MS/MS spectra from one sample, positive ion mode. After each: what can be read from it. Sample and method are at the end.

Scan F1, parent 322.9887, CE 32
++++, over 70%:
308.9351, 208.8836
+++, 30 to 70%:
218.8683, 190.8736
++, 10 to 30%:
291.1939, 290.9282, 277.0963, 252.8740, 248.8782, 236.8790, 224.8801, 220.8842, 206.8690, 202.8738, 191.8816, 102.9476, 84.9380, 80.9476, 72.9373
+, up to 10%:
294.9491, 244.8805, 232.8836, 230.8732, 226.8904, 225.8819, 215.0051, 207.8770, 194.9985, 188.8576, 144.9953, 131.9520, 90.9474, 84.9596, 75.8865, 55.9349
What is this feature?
Likely inorganic or metal-containing ion. (p = 0.80) The spectrum may be mixed. Retention time: 829 s.

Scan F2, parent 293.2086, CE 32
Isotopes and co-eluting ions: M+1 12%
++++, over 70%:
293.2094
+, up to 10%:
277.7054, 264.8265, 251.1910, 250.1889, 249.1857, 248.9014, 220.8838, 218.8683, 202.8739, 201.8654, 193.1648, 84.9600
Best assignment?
Likely inorganic or metal-containing ion. This scan alone may not settle the call. (p = 0.78). Retention time: 826 s.

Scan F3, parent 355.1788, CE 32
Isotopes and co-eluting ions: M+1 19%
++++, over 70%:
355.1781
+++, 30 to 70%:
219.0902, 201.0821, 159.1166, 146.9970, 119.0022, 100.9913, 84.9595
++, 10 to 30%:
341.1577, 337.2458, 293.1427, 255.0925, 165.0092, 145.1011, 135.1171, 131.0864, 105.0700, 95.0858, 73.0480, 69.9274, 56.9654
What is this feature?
Likely calcium adduct ion: CaC17H31O5+. (p = 0.57). Retention time: 826 s.

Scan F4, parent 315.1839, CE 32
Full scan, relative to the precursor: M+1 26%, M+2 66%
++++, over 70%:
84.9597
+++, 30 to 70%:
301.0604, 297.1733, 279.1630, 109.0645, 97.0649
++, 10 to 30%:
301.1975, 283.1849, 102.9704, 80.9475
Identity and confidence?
Losses from the precursor: H2O to 297.1733, 2 H2O to 279.1630. Small ions: 109.0645 C7H9O+, 97.0649 C6H9O+. Retention time: 828 s.

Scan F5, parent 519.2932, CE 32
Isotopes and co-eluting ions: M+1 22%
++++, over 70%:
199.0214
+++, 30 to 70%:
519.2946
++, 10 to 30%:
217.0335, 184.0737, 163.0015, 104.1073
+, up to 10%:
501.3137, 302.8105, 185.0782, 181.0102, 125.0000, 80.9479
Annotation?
[M+Na]+ of C27H44O8; probably Pregnanediol glucuronide, CC(O)C1CCC2C3CCC4CC(OC5OC(C(=O)O)C(O)C(O)C5O)CCC4(C)C3CCC12C or a near isomer. Class: Steroids and steroid derivatives. (p = 0.76). Retention time: 827 s.
Peak assignments: 519.2946 C27H44NaO8+ precursor | 217.0335 C8H9O7+ | 199.0214 C6H8NaO6+ | 184.0737 C9H12O4+• | 181.0102 C6H6NaO5+
Structure candidates for C27H44O8 [M+Na]+, most likely first: Pregnanediol glucuronide, CC(O)C1CCC2C3CCC4CC(OC5OC(C(=O)O)C(O)C(O)C5O)CCC4(C)C3CCC12C, p=76% | other, p=24%

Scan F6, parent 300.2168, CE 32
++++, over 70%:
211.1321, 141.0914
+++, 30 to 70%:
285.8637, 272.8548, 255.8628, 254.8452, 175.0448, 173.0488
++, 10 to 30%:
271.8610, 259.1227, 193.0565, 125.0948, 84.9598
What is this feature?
Ion C16H30NO4+, likely [M+NH4]+ of C16H26O4; structure open. The spectrum may be mixed. Retention time: 829 s.

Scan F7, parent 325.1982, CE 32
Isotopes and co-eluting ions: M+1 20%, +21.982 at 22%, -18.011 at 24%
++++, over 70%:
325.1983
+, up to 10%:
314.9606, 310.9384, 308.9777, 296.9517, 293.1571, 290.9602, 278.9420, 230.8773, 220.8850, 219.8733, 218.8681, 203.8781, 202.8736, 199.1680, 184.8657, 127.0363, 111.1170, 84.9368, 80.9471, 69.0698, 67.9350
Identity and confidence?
Ion C16H30NaO5+, likely [M+Na]+ of C16H30O5; structure open. Retention time: 828 s.

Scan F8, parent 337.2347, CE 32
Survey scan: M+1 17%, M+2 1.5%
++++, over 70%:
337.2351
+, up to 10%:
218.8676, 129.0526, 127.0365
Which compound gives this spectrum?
Best ion formula, uncertain: C18H34NaO4+. This ion alone may not settle the call. (p = 0.68). Retention time: 827 s.
Peak assignments: 337.2351 C18H34NaO4+ precursor | 129.0526 C4H10NaO3+ | 127.0365 C4H8NaO3+

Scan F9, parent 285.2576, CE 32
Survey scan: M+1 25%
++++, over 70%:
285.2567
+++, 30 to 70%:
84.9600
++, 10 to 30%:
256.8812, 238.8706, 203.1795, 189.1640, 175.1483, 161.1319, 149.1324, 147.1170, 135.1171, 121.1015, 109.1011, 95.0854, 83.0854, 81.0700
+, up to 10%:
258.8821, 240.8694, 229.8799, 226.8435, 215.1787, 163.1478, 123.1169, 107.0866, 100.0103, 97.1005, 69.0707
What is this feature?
Best ion formula, uncertain: C21H33+. (p = 0.82). Retention time: 827 s.
Peak assignments: 285.2567 C21H33+ precursor | 215.1787 C16H23+ loss of C5H10 | 203.1795 C15H23+ loss of C6H10 | 189.1640 C14H21+ loss of C7H12 | 175.1483 C13H19+ | 163.1478 C12H19+ | 161.1319 C12H17+ | 149.1324 C11H17+ | 147.1170 C11H15+ | 135.1171 C10H15+ | 123.1169 C9H15+ | 121.1015 C9H13+ | 109.1011 C8H13+ | 107.0866 C8H11+ | 97.1005 C7H13+ | 95.0854 C7H11+ | 83.0854 C6H11+ | 81.0700 C6H9+ | 69.0707 C5H9+

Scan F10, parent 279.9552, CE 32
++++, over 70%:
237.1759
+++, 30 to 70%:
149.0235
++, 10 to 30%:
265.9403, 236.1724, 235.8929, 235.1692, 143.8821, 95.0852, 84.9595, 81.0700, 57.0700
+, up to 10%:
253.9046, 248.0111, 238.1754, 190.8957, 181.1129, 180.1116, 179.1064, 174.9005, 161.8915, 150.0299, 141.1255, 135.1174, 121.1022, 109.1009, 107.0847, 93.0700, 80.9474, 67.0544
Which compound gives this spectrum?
Likely inorganic or metal-containing ion. This scan alone may not settle the call. (p = 0.78) The spectrum may be mixed. Retention time: 827 s.

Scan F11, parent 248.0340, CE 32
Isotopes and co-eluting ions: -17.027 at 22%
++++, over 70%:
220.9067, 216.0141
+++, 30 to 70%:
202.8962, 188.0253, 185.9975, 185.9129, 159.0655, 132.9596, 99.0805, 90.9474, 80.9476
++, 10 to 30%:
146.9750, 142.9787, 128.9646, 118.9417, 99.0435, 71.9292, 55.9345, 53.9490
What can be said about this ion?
Likely inorganic or metal-containing ion. (p = 0.80). Retention time: 826 s.

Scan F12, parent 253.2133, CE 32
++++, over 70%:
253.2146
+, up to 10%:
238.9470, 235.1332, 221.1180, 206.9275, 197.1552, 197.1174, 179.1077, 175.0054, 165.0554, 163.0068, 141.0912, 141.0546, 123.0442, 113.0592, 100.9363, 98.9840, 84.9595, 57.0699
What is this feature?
Small ions: 57.0699 C4H9+. The spectrum may be mixed. Retention time: 827 s.

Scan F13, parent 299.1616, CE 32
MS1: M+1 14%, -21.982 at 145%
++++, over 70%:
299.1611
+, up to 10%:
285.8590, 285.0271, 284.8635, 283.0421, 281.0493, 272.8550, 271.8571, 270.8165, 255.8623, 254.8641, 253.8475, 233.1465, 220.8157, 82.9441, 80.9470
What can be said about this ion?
The ion is C17H24NaO3+. This scan alone may not settle the call. Retention time: 827 s.

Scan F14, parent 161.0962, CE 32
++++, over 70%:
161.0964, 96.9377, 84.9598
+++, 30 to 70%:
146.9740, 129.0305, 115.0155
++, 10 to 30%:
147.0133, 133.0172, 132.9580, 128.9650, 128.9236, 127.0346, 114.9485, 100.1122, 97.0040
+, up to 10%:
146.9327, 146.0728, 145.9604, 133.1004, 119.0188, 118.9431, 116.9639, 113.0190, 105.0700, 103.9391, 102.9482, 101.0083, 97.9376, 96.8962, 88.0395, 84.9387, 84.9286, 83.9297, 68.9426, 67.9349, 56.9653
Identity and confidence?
Best ion formula, uncertain: C11H13O+. May be an in-source fragment. Much of the strong signal is not assigned to this ion. The spectrum may be mixed. Retention time: 829 s.

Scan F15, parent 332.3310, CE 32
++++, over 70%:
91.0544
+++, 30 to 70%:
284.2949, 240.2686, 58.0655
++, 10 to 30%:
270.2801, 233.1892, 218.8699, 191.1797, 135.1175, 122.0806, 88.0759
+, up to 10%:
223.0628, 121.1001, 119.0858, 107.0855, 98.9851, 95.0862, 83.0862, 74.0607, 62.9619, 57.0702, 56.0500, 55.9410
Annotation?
Small ions: 119.0858 C9H11+, 107.0855 C8H11+, 91.0544 C7H7+, 88.0759 C4H10NO+, 58.0655 C3H8N+, 57.0702 C4H9+, 56.0500 C3H6N+. Often a marker: 91.0544 (benzyl or tropylium); isomers are possible. The spectrum may be mixed. Retention time: 827 s.

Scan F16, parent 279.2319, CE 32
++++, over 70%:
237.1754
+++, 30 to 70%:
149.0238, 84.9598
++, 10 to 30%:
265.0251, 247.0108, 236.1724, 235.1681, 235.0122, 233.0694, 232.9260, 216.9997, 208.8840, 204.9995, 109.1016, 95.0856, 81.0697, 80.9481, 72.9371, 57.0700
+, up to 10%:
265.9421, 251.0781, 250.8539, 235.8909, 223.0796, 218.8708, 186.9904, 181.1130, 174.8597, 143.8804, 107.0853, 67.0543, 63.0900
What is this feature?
Best ion formula, uncertain: C18H31O2+. This ion alone may not settle the call. The spectrum may be mixed. Retention time: 828 s.

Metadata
Sample origin: Homo sapiens
Mass spectrometer: Thermo Q Exactive HF-X Orbitrap
This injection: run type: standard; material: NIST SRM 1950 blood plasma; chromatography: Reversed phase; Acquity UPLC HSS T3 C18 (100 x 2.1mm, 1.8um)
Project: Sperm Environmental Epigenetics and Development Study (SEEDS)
